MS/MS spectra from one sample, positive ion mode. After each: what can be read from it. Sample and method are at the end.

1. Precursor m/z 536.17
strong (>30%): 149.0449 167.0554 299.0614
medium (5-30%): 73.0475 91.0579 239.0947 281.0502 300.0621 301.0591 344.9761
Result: Likely siloxane background ion. Observed at 3164 s.

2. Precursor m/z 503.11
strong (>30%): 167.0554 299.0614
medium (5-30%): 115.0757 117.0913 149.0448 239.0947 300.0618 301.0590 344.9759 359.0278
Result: Likely siloxane background ion. Observed at 3165 s.

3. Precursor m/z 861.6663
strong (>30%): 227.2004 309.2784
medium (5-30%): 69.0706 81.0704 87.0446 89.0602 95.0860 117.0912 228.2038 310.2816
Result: Small ions: 95.0860 C7H11+, 89.0602 C4H9O2+, 87.0446 C4H7O2+, 81.0704 C6H9+, 69.0706 C5H9+. Observed at 3166 s.

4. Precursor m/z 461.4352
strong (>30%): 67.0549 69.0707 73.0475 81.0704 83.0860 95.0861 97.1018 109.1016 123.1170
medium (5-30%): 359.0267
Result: Small ions: 123.1170 C9H15+, 109.1016 C8H13+, 97.1018 C7H13+, 95.0861 C7H11+, 83.0860 C6H11+, 81.0704 C6H9+, 69.0707 C5H9+, 67.0549 C5H7+. Observed at 3170 s.

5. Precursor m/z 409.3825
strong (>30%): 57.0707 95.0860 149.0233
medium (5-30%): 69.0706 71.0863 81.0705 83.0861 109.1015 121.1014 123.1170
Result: Small ions: 123.1170 C9H15+, 121.1014 C9H13+, 109.1015 C8H13+, 95.0860 C7H11+, 83.0861 C6H11+, 81.0705 C6H9+, 71.0863 C5H11+, 69.0706 C5H9+, 57.0707 C4H9+. Observed at 3170 s.

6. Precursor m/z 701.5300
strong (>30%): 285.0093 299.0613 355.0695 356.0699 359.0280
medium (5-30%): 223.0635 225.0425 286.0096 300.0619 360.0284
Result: Likely siloxane background ion. Observed at 3171 s.

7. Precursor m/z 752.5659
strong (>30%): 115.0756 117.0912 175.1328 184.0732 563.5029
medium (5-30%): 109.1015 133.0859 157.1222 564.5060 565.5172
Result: Small ions: 115.0756 C6H11O2+, 109.1015 C8H13+. Observed at 3171 s.

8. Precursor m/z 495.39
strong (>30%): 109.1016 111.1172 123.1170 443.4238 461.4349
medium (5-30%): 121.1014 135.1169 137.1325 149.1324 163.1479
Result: Small ions: 137.1325 C10H17+, 135.1169 C10H15+, 123.1170 C9H15+, 121.1014 C9H13+, 111.1172 C8H15+, 109.1016 C8H13+. Observed at 3172 s.

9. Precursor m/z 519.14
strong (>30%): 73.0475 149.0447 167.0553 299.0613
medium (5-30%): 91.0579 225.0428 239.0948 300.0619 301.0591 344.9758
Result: Likely siloxane background ion. Observed at 3173 s.

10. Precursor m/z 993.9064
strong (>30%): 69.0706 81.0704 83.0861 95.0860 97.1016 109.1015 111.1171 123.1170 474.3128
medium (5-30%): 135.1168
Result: Small ions: 135.1168 C10H15+, 123.1170 C9H15+, 111.1171 C8H15+, 109.1015 C8H13+, 97.1016 C7H13+, 95.0860 C7H11+, 83.0861 C6H11+, 81.0704 C6H9+, 69.0706 C5H9+. Observed at 3174 s.

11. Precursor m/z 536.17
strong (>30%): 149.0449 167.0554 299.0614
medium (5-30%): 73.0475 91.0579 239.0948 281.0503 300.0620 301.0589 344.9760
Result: Likely siloxane background ion. Observed at 3175 s.

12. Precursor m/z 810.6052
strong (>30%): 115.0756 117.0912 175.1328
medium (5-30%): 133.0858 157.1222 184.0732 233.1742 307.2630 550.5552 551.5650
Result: Small ions: 115.0756 C6H11O2+. Observed at 3178 s.

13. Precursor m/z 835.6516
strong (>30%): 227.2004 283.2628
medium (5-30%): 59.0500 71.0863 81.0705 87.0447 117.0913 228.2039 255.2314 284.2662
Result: Small ions: 117.0913 C6H13O2+, 87.0447 C4H7O2+, 81.0705 C6H9+, 71.0863 C5H11+, 59.0500 C3H7O+. Observed at 3179 s.

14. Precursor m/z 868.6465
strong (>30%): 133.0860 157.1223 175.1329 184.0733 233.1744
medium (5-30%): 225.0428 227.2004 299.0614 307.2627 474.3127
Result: Unknown. Observed at 3181 s.

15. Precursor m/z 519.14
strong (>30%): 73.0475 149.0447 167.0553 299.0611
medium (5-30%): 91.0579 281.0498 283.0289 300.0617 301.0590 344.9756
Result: Likely siloxane background ion. Observed at 3184 s.

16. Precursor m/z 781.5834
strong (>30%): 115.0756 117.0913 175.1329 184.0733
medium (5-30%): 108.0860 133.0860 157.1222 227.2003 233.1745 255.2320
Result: Small ions: 117.0913 C6H13O2+, 115.0756 C6H11O2+. Observed at 3184 s.

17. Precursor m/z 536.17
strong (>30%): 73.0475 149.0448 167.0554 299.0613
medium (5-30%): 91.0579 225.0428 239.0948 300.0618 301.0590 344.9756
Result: Likely siloxane background ion. Observed at 3186 s.

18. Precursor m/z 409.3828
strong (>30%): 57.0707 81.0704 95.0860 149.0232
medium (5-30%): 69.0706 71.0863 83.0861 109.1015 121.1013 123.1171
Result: Small ions: 123.1171 C9H15+, 121.1013 C9H13+, 109.1015 C8H13+, 95.0860 C7H11+, 83.0861 C6H11+, 81.0704 C6H9+, 71.0863 C5H11+, 69.0706 C5H9+, 57.0707 C4H9+. Observed at 3191 s.

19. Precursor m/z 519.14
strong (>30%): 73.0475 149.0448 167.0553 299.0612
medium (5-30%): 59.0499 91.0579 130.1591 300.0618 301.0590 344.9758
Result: Likely siloxane background ion. Observed at 3194 s.

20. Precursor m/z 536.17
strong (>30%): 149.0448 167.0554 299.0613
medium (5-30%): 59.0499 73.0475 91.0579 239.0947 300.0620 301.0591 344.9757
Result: Likely siloxane background ion. Observed at 3196 s.

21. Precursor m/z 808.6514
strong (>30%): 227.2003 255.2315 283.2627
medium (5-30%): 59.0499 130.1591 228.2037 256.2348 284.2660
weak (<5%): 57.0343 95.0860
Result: Small ions: 130.1591 C8H20N+, 59.0499 C3H7O+. Observed at 3198 s.

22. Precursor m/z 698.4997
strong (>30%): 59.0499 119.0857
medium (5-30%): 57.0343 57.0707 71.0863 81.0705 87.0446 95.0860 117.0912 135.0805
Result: Small ions: 119.0857 C9H11+, 117.0912 C6H13O2+, 95.0860 C7H11+, 87.0446 C4H7O2+, 81.0705 C6H9+, 71.0863 C5H11+, 59.0499 C3H7O+, 57.0707 C4H9+, 57.0343 C3H5O+. Observed at 3201 s.

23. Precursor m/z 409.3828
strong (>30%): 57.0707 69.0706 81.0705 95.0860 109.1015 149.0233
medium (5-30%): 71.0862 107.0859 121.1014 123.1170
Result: Small ions: 123.1170 C9H15+, 121.1014 C9H13+, 109.1015 C8H13+, 107.0859 C8H11+, 95.0860 C7H11+, 81.0705 C6H9+, 71.0862 C5H11+, 69.0706 C5H9+, 57.0707 C4H9+. Observed at 3202 s.

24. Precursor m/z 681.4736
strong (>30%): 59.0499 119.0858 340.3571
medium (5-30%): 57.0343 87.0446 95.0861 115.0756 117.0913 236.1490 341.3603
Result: Small ions: 119.0858 C9H11+, 117.0913 C6H13O2+, 115.0756 C6H11O2+, 95.0861 C7H11+, 87.0446 C4H7O2+, 59.0499 C3H7O+, 57.0343 C3H5O+. Observed at 3203 s.

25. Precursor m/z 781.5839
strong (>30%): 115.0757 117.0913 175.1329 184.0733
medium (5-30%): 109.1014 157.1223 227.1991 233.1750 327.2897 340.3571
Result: Small ions: 117.0913 C6H13O2+, 115.0757 C6H11O2+, 109.1014 C8H13+. Observed at 3205 s.

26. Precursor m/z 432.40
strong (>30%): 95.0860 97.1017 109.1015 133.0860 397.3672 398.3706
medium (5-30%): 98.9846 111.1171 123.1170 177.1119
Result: Small ions: 123.1170 C9H15+, 111.1171 C8H15+, 109.1015 C8H13+, 97.1017 C7H13+, 95.0860 C7H11+. Observed at 3206 s.

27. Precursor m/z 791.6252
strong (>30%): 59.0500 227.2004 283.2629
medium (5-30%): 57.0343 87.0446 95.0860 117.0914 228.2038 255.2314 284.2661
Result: Small ions: 117.0914 C6H13O2+, 95.0860 C7H11+, 87.0446 C4H7O2+, 59.0500 C3H7O+, 57.0343 C3H5O+. Observed at 3210 s.

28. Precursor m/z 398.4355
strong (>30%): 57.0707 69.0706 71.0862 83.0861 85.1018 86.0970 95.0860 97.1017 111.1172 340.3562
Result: Small ions: 111.1172 C8H15+, 97.1017 C7H13+, 95.0860 C7H11+, 86.0970 C5H12N+, 85.1018 C6H13+, 83.0861 C6H11+, 71.0862 C5H11+, 69.0706 C5H9+, 57.0707 C4H9+. Observed at 3214 s.

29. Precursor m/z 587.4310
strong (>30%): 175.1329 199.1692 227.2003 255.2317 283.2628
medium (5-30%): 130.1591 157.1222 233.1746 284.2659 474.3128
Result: Small ions: 130.1591 C8H20N+. Observed at 3215 s.

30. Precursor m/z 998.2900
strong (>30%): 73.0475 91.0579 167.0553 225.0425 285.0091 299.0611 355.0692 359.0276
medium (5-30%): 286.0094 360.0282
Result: Likely siloxane background ion. Observed at 3215 s.

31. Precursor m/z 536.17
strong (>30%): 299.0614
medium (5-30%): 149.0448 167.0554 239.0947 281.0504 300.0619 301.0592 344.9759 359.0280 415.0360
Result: Likely siloxane background ion. Observed at 3218 s.

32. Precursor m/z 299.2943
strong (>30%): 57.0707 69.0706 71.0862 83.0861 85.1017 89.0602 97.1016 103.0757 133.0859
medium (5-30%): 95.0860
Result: Small ions: 103.0757 C5H11O2+, 97.1016 C7H13+, 95.0860 C7H11+, 89.0602 C4H9O2+, 85.1017 C6H13+, 83.0861 C6H11+, 71.0862 C5H11+, 69.0706 C5H9+, 57.0707 C4H9+. Commonly read as 89.0602 (polyethylene glycol unit), though other structures fit. Observed at 3221 s.

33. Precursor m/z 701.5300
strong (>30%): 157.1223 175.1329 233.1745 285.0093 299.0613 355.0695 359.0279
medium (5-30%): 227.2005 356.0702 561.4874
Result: Likely siloxane background ion. Observed at 3222 s.

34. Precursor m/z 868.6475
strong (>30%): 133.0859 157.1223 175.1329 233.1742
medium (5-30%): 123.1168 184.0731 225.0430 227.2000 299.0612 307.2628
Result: Small ions: 123.1168 C9H15+. Observed at 3226 s.

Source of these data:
Organism: Theonella swinhoei
Mass spectrometer: Q Exactive
Preparation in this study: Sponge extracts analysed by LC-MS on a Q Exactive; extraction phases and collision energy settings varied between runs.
Title: Theonella swinhoei (white chemotype)
